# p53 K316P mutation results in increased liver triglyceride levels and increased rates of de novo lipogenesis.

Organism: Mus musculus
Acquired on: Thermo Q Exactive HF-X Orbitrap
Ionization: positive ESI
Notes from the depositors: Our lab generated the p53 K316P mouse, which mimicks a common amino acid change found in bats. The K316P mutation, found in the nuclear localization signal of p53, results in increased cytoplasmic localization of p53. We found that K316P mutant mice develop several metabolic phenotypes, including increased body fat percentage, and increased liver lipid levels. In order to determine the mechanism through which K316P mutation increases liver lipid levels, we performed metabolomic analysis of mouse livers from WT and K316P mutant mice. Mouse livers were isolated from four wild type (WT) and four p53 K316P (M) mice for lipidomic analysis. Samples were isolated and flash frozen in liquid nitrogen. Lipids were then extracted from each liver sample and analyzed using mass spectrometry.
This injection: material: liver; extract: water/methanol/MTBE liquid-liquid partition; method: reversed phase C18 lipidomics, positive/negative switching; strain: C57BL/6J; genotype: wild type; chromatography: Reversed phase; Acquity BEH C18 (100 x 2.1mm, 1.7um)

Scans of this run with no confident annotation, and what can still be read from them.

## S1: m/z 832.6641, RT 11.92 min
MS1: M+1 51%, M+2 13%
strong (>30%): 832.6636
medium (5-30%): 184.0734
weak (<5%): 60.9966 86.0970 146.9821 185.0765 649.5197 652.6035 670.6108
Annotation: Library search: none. No confident formula. Mass differences fit C6H10O5 to 670.6108, C6H12O6 to 652.6035. By mass alone: 86.0970 C5H12N+.

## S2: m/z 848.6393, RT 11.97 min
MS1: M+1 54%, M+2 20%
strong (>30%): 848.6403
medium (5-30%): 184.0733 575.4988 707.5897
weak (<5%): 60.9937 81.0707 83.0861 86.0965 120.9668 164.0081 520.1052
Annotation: Ion formula probably C46H91NO10P+. A better scan would help confirm this.

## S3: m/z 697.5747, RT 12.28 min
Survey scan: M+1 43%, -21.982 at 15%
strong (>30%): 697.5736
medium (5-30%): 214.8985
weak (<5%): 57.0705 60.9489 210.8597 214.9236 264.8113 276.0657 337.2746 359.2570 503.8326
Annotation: Reads as inorganic or metal-containing ion. Confidence 0.65.

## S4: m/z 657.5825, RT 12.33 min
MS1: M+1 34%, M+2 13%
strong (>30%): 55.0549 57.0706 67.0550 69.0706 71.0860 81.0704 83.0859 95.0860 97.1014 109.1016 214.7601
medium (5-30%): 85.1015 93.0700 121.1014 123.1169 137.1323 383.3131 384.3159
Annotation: Ion formula probably C39H78NO6+.

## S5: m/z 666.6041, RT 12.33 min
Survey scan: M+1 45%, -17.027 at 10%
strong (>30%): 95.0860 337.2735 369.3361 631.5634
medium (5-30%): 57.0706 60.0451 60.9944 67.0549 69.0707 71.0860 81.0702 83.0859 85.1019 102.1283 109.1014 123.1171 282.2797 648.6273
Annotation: C41H80NO5+; most likely C41H76O5 as [M+NH4]+. No structure assigned. Likely class: Glycerolipids. Confidence 0.95.
Annotated peaks: 57.0706 C4H9+; 67.0549 C5H7+; 69.0707 C5H9+; 71.0860 C5H11+; 81.0702 C6H9+; 83.0859 C6H11+; 85.1019 C6H13+; 95.0860 C7H11+; 109.1014 C8H13+; 123.1171 C9H15+; 282.2797 C18H36NO+; 337.2735 C21H37O3+; 369.3361 C23H45O3+

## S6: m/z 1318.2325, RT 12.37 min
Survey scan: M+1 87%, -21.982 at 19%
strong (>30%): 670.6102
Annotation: The ion is C84H162N2NaO6+. This ion alone may not settle the call. Much of the strong signal is not assigned to this ion.

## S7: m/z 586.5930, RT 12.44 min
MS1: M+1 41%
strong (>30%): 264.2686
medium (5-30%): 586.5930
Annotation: C40H76NO+; most likely C40H79NO3 as [M+H-2H2O]+. No structure assigned. Likely class: Sphingolipids. Confidence 0.85.
Annotated peaks: 264.2686 C18H34N+; 586.5930 C40H76NO+ precursor

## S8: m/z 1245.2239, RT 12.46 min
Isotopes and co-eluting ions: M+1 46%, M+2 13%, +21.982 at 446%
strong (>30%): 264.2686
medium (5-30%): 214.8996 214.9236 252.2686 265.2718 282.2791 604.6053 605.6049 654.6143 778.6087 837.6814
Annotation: The ion is C80H159N2O6+. What was isolated is the M+1 isotope of that ion. Confidence 0.95.
